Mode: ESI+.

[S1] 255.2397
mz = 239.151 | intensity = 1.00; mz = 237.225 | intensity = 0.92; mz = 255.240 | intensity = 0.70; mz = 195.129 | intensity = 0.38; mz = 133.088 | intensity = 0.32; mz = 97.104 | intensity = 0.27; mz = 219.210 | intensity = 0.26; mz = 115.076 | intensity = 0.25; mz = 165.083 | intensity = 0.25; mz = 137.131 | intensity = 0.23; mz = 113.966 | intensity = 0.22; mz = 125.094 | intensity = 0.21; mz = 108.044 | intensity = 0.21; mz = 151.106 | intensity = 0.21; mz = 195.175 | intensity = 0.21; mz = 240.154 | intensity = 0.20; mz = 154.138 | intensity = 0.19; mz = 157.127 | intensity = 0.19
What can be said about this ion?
No confident formula. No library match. RT 89 s.

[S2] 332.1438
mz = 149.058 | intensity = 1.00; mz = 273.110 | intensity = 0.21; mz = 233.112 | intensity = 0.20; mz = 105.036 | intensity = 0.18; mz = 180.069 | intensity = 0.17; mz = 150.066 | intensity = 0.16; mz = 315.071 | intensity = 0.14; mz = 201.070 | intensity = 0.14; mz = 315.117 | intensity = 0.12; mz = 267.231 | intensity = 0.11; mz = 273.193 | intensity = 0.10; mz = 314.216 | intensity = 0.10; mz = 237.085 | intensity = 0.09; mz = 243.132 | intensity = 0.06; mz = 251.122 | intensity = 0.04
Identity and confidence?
Losses from the precursor: NH3 to 315.117. Tentative formulas, best first: C13H22N3O7+ 0.54. Assuming C13H22N3O7+: assigned ions: 315.117 C13H19N2O7+, 273.110 C11H17N2O6+, 251.122 C9H19N2O6+, 243.132 C11H19N2O4+, 237.085 C11H13N2O4+, 233.112 C9H17N2O5+, 201.070 C4H13N2O7+, 150.066 C7H8N3O+. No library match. RT 99 s.

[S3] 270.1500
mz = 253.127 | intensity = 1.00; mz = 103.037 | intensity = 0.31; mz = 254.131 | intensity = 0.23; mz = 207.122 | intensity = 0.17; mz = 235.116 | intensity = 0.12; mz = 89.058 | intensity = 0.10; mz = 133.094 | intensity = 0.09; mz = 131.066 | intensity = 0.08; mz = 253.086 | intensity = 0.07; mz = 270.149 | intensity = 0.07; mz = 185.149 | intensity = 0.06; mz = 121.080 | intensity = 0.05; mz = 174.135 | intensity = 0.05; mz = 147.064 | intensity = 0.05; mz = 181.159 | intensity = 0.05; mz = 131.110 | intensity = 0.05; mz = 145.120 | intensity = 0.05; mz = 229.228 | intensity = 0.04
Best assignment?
By mass alone: 89.058 C4H9O2+. No confident formula. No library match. RT 108 s.

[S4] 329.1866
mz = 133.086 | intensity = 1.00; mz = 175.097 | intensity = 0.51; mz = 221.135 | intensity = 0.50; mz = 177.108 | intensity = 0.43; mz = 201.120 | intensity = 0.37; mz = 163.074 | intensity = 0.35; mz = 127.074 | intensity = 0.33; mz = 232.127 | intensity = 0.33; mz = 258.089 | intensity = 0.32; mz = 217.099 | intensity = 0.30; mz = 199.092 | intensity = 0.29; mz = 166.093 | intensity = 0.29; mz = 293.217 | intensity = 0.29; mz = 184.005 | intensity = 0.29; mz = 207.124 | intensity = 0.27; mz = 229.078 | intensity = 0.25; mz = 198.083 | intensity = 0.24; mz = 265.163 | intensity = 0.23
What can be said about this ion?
Ion formula probably C19H25N2O3+. This scan alone may not settle the call. Some main peaks are unassigned, so the spectrum may be mixed. RT 175 s.

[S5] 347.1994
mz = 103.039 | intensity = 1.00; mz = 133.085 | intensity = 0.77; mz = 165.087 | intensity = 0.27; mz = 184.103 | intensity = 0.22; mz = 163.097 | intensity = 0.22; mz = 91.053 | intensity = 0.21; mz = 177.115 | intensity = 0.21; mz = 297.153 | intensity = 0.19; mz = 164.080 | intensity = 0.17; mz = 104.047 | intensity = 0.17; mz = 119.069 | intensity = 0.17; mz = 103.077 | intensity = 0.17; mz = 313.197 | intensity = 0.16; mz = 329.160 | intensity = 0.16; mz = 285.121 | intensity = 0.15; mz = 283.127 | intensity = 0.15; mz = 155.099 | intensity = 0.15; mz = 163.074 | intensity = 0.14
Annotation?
By mass alone: 103.077 C5H11O2+, 103.039 C4H7O3+. Tentative formulas, best first: C16H31N2O4S+ 0.12. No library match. RT 187 s.

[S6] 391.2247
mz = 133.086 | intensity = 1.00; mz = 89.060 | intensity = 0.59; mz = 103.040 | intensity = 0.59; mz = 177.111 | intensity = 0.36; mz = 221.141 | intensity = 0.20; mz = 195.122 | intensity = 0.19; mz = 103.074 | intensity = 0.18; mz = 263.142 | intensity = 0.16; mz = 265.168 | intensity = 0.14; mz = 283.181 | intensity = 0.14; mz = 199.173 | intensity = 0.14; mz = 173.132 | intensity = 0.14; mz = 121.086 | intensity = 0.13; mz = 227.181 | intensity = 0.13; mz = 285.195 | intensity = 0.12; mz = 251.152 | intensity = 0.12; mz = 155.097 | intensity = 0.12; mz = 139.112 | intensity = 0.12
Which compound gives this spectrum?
By mass alone: 173.132 C13H17+, 89.060 C4H9O2+. Possible markers: 89.060 (polyethylene glycol unit). No confident formula. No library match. RT 193 s.

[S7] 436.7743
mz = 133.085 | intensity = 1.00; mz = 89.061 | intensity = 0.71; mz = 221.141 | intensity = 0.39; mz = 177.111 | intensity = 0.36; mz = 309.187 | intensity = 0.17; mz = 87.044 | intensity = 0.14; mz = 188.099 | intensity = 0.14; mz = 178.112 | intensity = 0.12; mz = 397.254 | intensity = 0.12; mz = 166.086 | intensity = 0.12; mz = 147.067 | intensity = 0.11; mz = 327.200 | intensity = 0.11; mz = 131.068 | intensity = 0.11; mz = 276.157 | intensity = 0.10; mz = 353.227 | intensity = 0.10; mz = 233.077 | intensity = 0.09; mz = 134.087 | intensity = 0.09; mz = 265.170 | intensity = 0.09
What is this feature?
By mass alone: 87.044 C4H7O2+. No confident formula. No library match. RT 198 s.

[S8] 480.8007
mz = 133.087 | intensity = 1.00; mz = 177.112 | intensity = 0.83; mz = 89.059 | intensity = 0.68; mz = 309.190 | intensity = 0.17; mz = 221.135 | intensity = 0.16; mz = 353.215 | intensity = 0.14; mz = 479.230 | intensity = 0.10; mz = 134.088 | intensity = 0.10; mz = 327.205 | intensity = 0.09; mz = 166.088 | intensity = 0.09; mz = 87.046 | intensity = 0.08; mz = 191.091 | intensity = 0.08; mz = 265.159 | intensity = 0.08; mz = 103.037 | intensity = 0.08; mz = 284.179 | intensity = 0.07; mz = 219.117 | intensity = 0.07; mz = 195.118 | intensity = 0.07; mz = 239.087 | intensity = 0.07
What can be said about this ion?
By mass alone: 89.059 C4H9O2+. Possible markers: 89.059 (polyethylene glycol unit). No confident formula. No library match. RT 203 s.

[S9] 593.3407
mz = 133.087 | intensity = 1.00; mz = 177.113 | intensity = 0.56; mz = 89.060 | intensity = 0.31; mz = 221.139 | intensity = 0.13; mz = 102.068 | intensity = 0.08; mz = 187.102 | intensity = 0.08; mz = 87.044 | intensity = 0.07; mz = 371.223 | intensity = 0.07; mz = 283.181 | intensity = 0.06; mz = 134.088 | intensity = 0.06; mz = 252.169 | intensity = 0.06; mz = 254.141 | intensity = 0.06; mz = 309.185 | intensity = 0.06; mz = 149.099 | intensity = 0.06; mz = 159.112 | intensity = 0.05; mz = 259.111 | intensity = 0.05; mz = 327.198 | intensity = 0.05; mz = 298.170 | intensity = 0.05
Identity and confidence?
By mass alone: 89.060 C4H9O2+, 87.044 C4H7O2+. Possible markers: 89.060 (polyethylene glycol unit). No confident formula. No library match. RT 214 s.

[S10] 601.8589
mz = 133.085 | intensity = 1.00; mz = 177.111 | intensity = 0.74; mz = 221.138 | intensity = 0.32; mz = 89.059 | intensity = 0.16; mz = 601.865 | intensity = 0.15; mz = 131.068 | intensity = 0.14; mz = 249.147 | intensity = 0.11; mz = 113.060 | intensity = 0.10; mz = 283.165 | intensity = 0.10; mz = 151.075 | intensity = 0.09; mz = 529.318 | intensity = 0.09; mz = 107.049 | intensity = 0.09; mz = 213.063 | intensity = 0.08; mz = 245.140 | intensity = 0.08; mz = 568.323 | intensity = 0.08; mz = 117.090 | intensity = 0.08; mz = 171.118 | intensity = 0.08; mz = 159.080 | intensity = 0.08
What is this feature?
By mass alone: 89.059 C4H9O2+. Possible markers: 89.059 (polyethylene glycol unit). No confident formula. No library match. RT 214 s.

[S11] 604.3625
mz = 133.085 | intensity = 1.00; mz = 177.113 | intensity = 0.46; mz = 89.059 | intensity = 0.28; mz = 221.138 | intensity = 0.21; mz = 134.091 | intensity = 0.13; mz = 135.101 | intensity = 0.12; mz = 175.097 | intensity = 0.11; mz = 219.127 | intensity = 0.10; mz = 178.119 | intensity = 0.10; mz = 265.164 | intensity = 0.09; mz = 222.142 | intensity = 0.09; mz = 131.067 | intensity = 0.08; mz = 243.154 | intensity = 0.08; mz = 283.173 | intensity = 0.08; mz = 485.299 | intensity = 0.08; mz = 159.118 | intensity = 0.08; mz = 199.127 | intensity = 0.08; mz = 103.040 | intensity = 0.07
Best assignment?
By mass alone: 159.118 C12H15+, 135.101 C6H15O3+, 89.059 C4H9O2+. Possible markers: 89.059 (polyethylene glycol unit). No confident formula. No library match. RT 215 s.

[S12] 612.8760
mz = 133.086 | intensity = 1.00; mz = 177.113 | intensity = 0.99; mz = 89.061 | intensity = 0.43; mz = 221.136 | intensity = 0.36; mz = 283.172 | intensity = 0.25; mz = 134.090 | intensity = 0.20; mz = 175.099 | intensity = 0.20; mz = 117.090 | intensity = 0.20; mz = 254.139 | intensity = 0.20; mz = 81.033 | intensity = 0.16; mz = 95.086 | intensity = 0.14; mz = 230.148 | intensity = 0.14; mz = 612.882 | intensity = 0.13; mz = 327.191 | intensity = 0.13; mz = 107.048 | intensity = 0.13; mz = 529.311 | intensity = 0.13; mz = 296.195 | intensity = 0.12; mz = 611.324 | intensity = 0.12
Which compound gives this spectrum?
By mass alone: 95.086 C7H11+, 89.061 C4H9O2+. Possible markers: 89.061 (polyethylene glycol unit). No confident formula. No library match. RT 216 s.

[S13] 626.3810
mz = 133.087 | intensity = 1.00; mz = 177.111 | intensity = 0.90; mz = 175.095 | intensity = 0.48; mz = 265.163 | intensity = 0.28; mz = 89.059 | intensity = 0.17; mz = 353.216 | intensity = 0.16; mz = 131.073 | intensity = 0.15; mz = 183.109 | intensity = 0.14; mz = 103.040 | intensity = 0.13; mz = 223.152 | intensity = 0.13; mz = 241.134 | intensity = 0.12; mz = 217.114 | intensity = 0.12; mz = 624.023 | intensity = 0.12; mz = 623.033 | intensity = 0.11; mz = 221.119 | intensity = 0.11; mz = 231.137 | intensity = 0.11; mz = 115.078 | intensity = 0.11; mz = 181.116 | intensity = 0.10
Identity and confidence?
By mass alone: 89.059 C4H9O2+. Possible markers: 89.059 (polyethylene glycol unit). No confident formula. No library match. RT 218 s.

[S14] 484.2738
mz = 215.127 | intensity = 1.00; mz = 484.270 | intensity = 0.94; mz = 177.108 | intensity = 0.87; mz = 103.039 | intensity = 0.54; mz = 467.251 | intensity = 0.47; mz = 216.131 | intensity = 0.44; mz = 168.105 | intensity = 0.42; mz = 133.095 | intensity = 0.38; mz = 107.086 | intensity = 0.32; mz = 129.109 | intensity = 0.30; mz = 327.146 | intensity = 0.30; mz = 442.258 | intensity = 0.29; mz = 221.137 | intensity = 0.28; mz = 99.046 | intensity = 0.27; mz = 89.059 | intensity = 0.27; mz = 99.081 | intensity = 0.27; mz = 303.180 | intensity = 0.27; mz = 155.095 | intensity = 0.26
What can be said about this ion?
By mass alone: 107.086 C8H11+, 103.039 C4H7O3+, 99.081 C6H11O+, 89.059 C4H9O2+. Possible markers: 89.059 (polyethylene glycol unit). No confident formula. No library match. RT 226 s.

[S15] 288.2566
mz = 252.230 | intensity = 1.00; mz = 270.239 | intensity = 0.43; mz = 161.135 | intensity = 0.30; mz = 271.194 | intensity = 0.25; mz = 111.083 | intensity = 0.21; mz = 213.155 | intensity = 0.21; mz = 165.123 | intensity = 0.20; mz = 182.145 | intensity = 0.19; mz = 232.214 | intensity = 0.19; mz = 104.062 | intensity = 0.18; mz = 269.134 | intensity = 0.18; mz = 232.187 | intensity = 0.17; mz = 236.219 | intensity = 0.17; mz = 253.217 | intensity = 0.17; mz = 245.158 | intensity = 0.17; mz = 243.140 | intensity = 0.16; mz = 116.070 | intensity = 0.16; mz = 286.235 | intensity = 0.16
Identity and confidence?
No confident formula. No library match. RT 262 s.

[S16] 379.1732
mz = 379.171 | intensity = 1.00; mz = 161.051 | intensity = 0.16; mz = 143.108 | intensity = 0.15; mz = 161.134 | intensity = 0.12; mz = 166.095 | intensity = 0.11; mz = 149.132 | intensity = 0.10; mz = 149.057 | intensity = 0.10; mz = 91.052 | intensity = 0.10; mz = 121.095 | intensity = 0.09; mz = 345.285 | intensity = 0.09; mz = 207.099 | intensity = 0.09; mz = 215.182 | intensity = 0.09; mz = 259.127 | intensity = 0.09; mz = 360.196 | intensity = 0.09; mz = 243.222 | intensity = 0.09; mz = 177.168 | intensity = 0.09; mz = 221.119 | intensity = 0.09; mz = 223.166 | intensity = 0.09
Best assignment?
By mass alone: 149.132 C11H17+. No confident formula. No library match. RT 273 s.

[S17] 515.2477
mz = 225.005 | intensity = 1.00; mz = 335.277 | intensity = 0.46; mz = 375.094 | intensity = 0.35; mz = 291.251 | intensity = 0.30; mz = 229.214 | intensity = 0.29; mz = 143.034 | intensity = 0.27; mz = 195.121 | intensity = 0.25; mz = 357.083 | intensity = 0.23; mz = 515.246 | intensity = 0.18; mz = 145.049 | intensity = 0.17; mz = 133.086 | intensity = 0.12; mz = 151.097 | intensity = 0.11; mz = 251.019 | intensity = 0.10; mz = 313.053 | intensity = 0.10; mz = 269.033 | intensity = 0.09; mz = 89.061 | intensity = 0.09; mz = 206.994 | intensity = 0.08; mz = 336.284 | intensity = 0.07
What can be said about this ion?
Ion C22H43O11S+, likely [M+H]+ of C22H42O11S; structure open. Class: Fatty Acyls. Confidence 0.78. RT 312 s.
Peak assignments: 515.246 C22H43O11S+ (precursor); 375.094 C12H23O11S+; 357.083 C12H21O10S+; 335.277 C18H39O5+; 291.251 C16H35O4+; 269.033 C8H13O8S+; 229.214 C14H29O2+; 225.005 C6H9O7S+; 151.097 C6H15O4+; 145.049 C6H9O4+; 143.034 C6H7O4+; 133.086 C6H13O3+
Structure candidates for C22H42O11S [M+H]+, most likely first: CCCCCCCCCCOCCOCCOCCOCCOC(=O)CC(C(=O)O)S(=O)(=O)O (in silico): 7%; CCCCCCCCCCOCCOCCOCCOCCOC(=O)C(CC(=O)O)S(=O)(=O)O (in silico): 5%; something else: 88%

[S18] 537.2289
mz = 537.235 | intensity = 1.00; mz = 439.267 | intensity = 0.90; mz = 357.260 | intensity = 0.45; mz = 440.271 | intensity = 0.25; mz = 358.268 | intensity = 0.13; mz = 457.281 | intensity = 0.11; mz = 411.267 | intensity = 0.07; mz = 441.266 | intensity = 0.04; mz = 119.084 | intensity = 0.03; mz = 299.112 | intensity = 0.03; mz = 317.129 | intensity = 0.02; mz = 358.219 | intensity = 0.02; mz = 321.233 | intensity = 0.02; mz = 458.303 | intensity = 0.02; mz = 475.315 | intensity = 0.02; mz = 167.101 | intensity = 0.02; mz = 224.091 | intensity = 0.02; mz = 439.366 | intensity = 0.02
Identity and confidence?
Ion C22H42NaO11S+, likely [M+Na]+ of C22H42O11S; structure open. Class: Fatty Acyls. Confidence 0.73. RT 312 s.
Peak assignments: 537.235 C22H42NaO11S+ (precursor); 441.266 C20H41O10+; 439.267 C22H40NaO7+
Structure candidates for C22H42O11S [M+Na]+, most likely first: CCCCCCCCCCOCCOCCOCCOCCOC(=O)CC(C(=O)O)S(=O)(=O)O (in silico): 10%; CCCCCCCCCCOCCOCCOCCOCCOC(=O)C(CC(=O)O)S(=O)(=O)O (in silico): 6%; O=C(CC(C(=O)O)S(=O)(=O)O)OCCCCCCCCCCCCOCCOCCOCCO: 4%; something else: 80%

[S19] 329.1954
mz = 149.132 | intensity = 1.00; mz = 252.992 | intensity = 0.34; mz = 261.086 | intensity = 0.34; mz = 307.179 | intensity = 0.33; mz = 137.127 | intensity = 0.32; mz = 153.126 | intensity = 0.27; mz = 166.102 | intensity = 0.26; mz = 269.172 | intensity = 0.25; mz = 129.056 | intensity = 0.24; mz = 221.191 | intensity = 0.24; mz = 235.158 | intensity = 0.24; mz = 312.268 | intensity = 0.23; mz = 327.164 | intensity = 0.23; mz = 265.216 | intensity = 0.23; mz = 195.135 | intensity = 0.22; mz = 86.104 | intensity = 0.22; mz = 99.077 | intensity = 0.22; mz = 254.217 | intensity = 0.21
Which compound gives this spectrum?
Losses from the precursor: C6H12O6 to 149.132. No confident formula. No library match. RT 320 s.

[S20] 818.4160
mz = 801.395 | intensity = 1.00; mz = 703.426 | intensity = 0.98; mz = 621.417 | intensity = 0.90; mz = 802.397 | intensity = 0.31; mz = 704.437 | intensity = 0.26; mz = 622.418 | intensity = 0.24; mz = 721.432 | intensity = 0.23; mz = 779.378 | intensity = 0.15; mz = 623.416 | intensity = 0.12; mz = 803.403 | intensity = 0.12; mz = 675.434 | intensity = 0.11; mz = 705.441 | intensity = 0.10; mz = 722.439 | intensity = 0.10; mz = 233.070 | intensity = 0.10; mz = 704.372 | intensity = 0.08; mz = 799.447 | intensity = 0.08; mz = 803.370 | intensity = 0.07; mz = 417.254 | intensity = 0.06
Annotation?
Ion formula probably C39H64NO17+. Another ion of the same compound would help confirm this. Confidence 0.66. RT 331 s.
Peak assignments: 801.395 C39H61O17+; 704.372 C30H58NO17+; 703.426 C36H63O13+; 623.416 C35H59O9+; 417.254 C32H33+

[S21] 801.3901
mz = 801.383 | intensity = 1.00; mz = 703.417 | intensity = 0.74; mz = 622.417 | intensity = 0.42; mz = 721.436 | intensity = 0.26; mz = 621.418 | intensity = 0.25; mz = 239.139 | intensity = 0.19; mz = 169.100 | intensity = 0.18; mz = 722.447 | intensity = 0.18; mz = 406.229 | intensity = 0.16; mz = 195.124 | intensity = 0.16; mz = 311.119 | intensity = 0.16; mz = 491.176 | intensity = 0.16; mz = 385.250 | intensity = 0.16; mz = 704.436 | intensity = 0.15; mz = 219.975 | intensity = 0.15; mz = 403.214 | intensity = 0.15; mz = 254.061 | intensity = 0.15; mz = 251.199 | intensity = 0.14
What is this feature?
Ion formula probably C39H61O17+. Another ion of the same compound would help confirm this. RT 332 s.

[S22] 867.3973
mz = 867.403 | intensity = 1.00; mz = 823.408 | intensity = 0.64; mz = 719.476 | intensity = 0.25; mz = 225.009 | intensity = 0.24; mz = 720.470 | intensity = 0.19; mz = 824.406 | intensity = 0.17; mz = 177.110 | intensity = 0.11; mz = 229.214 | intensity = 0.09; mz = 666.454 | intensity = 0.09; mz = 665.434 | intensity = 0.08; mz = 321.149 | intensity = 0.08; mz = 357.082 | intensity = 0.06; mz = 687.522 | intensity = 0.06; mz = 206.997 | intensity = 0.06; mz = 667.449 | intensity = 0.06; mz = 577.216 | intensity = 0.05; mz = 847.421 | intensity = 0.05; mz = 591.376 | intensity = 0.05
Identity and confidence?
Losses from the precursor: CO2 to 823.408. No confident formula. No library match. RT 333 s.

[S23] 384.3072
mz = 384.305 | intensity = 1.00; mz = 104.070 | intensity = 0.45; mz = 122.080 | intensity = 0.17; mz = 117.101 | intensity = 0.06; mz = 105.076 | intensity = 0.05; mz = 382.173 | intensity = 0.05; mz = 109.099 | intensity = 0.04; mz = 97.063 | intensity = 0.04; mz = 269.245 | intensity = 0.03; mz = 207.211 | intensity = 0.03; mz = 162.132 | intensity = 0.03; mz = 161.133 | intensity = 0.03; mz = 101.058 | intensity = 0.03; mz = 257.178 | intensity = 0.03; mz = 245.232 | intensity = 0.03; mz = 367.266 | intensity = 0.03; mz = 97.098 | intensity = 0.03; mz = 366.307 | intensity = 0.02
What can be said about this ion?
By mass alone: 161.133 C12H17+, 122.080 C4H12NO3+, 104.070 C4H10NO2+. Tentative formulas, best first: C22H42NO4+ 0.20. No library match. RT 354 s.

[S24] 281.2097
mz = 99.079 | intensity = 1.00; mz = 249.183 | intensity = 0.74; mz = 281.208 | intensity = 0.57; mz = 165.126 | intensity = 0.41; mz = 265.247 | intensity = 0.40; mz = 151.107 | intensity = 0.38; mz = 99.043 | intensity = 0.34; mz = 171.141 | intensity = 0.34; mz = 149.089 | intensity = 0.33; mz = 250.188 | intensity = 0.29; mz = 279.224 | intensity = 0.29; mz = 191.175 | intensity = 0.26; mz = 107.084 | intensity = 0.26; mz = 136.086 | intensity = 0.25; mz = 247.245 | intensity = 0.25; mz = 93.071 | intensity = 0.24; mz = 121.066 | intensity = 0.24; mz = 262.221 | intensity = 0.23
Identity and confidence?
Losses from the precursor: CH4O to 249.183. By mass alone: 121.066 C8H9O+. No confident formula. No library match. RT 385 s.

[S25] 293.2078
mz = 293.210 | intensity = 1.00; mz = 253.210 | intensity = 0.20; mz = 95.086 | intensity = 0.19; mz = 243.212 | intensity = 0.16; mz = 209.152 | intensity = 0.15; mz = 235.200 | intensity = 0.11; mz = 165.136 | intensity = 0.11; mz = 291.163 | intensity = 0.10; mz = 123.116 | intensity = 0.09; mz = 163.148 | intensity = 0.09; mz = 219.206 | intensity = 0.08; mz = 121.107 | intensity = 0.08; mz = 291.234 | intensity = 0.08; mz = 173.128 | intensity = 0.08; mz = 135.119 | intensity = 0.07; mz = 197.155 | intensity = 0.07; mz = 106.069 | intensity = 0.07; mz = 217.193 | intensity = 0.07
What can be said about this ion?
By mass alone: 123.116 C9H15+, 95.086 C7H11+. No confident formula. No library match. RT 405 s.

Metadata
Organism or sample type: Homo sapiens
MS platform: maXis
Study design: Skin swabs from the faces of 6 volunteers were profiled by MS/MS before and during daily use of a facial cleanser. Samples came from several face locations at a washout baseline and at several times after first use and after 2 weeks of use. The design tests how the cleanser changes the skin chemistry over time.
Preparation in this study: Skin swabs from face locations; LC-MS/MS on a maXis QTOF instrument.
Material: facial skin swab
Treatment: Colgate facial cleanser
Time: day 1, 8 hours after first use
Data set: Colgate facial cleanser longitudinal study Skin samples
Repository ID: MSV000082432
